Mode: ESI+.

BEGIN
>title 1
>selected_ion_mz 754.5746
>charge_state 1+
266.275 ... 37
294.291 ... 62
363.282 ... 1000
364.255 ... 744
365.303 ... 32
390.326 ... 83
391.337 ... 411 [C29H43+]
613.577 ... 64
736.528 ... 460
END
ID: Best ion formula, uncertain: C43H81NO7P+. RT = 1355 s

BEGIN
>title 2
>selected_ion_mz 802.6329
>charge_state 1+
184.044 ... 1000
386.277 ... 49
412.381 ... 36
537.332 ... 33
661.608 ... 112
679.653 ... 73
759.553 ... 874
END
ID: Ion formula C45H89NO8P+; adduct and structure open. Class: Glycerophospholipids. A better scan would help confirm this. RT = 1361 s

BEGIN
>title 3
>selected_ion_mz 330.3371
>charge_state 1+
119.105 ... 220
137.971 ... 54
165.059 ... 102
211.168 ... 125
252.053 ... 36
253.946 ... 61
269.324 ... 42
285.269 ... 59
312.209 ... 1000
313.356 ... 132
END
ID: Best ion formula, uncertain: C20H44NO2+. Some main peaks are unassigned, so the spectrum may be mixed. RT = 1363 s

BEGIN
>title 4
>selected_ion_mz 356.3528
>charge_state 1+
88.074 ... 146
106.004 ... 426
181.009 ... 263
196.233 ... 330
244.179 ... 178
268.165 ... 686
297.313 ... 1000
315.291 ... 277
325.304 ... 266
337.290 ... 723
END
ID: Best ion formula, uncertain: C22H46NO2+. RT = 1364 s

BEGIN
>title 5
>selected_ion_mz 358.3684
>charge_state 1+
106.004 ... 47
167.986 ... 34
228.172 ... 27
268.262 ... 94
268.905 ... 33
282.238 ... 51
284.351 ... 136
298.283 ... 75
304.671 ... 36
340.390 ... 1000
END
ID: Best ion formula, uncertain: C22H48NO2+. RT = 1365 s

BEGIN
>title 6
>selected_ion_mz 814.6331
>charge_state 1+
184.017 ... 1000 [C7H7NO3P+]
629.663 ... 56
673.569 ... 22
754.459 ... 112
755.589 ... 81
756.553 ... 41 [C42H79NO8P+]
771.509 ... 111
796.641 ... 54
797.550 ... 27
814.637 ... 144 [precursor]
END
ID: Tentatively the lipid PC 38:2 (C46H88NO8P, [M+H]+). RT = 1367 s

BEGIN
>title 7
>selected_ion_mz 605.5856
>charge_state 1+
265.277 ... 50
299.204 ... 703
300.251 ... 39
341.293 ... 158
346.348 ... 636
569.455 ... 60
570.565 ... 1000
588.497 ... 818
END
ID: Reads as inorganic or metal-containing ion. A better scan would help confirm this. RT = 1369 s

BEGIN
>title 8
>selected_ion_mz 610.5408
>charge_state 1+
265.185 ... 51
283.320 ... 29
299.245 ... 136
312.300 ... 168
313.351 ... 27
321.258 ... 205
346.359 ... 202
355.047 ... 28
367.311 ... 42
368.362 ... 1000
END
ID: Best ion formula, uncertain: C37H72NO5+. A better scan would help confirm this. RT = 1369 s

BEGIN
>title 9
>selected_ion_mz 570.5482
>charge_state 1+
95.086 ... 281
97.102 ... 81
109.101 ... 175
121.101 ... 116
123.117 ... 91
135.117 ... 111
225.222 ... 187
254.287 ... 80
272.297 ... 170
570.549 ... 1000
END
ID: By mass alone: 135.117 C10H15+, 123.117 C9H15+, 121.101 C9H13+, 109.101 C8H13+, 97.102 C7H13+, 95.086 C7H11+. No formula scored well. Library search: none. RT = 1369 s

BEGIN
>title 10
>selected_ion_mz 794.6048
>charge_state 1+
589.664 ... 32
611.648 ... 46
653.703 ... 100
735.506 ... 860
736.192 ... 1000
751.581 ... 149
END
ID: Ion formula C44H86NNaO7P+; adduct and structure open. A better scan would help confirm this. Some main peaks are unassigned, so the spectrum may be mixed. RT = 1370 s

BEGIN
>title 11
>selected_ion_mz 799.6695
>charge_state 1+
184.041 ... 1000 [C11H6NO2+]
185.036 ... 163 [C8H10O3P+]
659.663 ... 35
740.652 ... 46
741.621 ... 25
757.644 ... 22
781.733 ... 70
782.773 ... 117
END
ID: Likely formula C46H91N2O6P ([M+H]+, ion C46H92N2O6P+). A better scan would help confirm this. RT = 1371 s

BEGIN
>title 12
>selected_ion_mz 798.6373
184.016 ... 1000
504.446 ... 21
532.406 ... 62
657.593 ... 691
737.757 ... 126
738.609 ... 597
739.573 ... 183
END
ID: Ion formula C46H89NO7P+; adduct and structure open. A better scan would help confirm this. RT = 1374 s

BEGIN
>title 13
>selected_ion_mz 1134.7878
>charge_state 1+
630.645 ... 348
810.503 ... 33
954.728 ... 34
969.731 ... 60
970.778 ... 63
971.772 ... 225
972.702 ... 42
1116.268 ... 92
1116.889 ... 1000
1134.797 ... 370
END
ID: Best ion formula, uncertain: C60H112NO18+. A better scan would help confirm this. RT = 1374 s

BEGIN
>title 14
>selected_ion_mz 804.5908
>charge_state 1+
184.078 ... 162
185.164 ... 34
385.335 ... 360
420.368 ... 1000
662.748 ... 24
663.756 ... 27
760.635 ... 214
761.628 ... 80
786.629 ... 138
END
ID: Ion formula C47H83NO7P+; adduct and structure open. A better scan would help confirm this. RT = 1376 s

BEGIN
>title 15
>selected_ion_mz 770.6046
146.982 ... 206 [C2H5NaO4P+]
565.557 ... 330 [C37H73O3+]
587.539 ... 103
711.532 ... 1000 [C39H77NaO7P+]
770.605 ... 330 [precursor]
END
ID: Likely formula C42H86NO7P ([M+Na]+, ion C42H86NNaO7P+). Class: Glycerophospholipids. RT = 1377 s

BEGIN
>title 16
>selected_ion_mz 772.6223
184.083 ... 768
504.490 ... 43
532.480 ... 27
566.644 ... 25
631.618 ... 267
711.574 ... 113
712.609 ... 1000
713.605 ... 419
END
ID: Best ion formula, uncertain: C44H87NO7P+. A better scan would help confirm this. RT = 1381 s

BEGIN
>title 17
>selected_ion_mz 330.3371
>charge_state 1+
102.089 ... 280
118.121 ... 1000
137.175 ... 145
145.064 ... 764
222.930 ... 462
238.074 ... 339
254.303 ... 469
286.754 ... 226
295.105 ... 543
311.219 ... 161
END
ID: Best ion formula, uncertain: C20H44NO2+. Some main peaks are unassigned, so the spectrum may be mixed. RT = 1384 s

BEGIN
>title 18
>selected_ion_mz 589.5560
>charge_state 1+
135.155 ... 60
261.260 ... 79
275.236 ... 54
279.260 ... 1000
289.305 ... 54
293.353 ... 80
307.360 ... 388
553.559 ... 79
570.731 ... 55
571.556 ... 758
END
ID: Best ion formula, uncertain: C39H73O3+. A better scan would help confirm this. Some main peaks are unassigned, so the spectrum may be mixed. RT = 1387 s

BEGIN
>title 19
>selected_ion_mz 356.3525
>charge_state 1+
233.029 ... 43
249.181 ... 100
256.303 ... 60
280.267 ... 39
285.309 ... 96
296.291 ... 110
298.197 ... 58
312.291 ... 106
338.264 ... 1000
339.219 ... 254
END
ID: Ion formula C22H46NO2+; adduct and structure open. Some main peaks are unassigned, so the spectrum may be mixed. RT = 1387 s

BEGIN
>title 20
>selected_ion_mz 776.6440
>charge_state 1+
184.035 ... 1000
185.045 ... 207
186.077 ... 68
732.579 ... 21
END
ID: Best ion formula, uncertain: C44H89NO7P+. What was isolated is the M+2 isotope of that ion. RT = 1388 s

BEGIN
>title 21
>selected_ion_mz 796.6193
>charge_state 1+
146.982 ... 733 [C2H5NaO4P+]
184.074 ... 35
265.253 ... 21
591.572 ... 526 [C39H75O3+]
613.554 ... 260 [C39H74NaO3+]
737.547 ... 1000 [C41H79NaO7P+]
END
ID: Best ion formula, uncertain: C44H88NNaO7P+. Class: Glycerophospholipids. RT = 1388 s

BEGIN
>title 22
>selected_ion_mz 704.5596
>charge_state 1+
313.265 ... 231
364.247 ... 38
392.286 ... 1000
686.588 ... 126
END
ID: Ion formula C39H79NO7P+; adduct and structure open. A better scan would help confirm this. RT = 1392 s

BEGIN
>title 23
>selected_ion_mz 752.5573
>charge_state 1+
95.086 ... 103 [C7H11+]
120.966 ... 575
145.998 ... 144 [C2H6NNaO3P+]
164.009 ... 1000 [C2H8NNaO4P+]
307.300 ... 347 [C21H39O+]
441.238 ... 269 [C21H39NaO6P+]
589.557 ... 319 [C39H73O3+]
611.538 ... 261 [C39H72NaO3+]
709.516 ... 948 [C39H75NaO7P+]
752.556 ... 143 [precursor]
END
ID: Likely formula C41H80NO7P ([M+Na]+, ion C41H80NNaO7P+). Class: Glycerophospholipids. A better scan would help confirm this. RT = 1393 s

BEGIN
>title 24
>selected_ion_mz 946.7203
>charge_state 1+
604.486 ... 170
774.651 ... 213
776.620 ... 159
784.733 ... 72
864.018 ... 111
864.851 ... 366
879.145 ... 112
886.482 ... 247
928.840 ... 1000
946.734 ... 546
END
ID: Best ion formula, uncertain: C52H100NO13+. A better scan would help confirm this. Some main peaks are unassigned, so the spectrum may be mixed. RT = 1396 s

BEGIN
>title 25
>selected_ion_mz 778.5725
120.966 ... 245
145.998 ... 82 [C2H6NNaO3P+]
164.009 ... 645 [C2H8NNaO4P+]
262.254 ... 101 [C18H32N+]
279.269 ... 138 [C19H35O+]
495.286 ... 145 [C25H45NaO6P+]
615.573 ... 213 [C41H75O3+]
637.554 ... 234
735.532 ... 1000 [C41H77NaO7P+]
778.571 ... 323 [precursor]
END
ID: Likely formula C43H82NO7P ([M+Na]+, ion C43H82NNaO7P+). RT = 1398 s

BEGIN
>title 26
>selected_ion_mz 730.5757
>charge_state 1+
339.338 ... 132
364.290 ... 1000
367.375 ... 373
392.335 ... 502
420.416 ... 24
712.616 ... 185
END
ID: Best ion formula, uncertain: C41H81NO7P+. A better scan would help confirm this. RT = 1399 s

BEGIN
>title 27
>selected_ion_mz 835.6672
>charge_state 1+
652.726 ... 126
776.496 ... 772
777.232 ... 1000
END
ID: Ion formula C47H93N2NaO6P+; adduct and structure open. A better scan would help confirm this. Some main peaks are unassigned, so the spectrum may be mixed. RT = 1401 s

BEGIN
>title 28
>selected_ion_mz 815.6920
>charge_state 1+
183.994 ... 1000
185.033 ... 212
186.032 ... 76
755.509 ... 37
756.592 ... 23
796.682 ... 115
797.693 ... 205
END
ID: Best ion formula, uncertain: C47H94N2O6P+. What was isolated is the M+2 isotope of that ion. RT = 1401 s

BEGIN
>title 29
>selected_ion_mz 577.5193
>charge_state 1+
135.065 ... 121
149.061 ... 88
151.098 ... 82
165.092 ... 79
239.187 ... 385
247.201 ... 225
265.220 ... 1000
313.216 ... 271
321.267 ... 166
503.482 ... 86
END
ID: Best ion formula, uncertain: C37H69O4+. Some main peaks are unassigned, so the spectrum may be mixed. RT = 1406 s

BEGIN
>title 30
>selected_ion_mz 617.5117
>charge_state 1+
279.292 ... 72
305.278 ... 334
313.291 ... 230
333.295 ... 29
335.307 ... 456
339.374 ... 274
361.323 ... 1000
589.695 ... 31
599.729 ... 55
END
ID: Best ion formula, uncertain: C37H70NaO5+. Another ion of the same compound would help confirm this. RT = 1407 s

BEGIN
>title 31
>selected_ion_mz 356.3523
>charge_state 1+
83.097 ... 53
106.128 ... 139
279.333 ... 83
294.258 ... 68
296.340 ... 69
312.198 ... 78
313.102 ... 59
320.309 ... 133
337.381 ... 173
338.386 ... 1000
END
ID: Best ion formula, uncertain: C22H46NO2+. Some main peaks are unassigned, so the spectrum may be mixed. RT = 1409 s

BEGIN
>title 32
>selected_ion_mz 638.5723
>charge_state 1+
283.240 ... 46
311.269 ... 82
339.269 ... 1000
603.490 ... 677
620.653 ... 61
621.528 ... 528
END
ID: Ion formula C39H76NO5+; adduct and structure open. A better scan would help confirm this. RT = 1410 s

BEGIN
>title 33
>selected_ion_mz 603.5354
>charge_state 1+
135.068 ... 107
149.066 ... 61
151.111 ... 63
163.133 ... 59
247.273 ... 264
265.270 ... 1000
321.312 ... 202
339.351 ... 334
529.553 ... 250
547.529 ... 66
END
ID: Best ion formula, uncertain: C39H71O4+. A better scan would help confirm this. Some main peaks are unassigned, so the spectrum may be mixed. RT = 1412 s

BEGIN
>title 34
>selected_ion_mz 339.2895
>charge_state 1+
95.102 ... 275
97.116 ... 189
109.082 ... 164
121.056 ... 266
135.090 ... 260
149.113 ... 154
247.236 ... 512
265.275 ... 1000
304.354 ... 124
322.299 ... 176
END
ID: Ion formula C21H39O3+; adduct and structure open. A better scan would help confirm this. Some main peaks are unassigned, so the spectrum may be mixed. RT = 1413 s

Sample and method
Species: Homo sapiens
Instrument: LTQ Orbitrap Velos
Strain: HEK293T
Material: cells
Time: 48 h
Data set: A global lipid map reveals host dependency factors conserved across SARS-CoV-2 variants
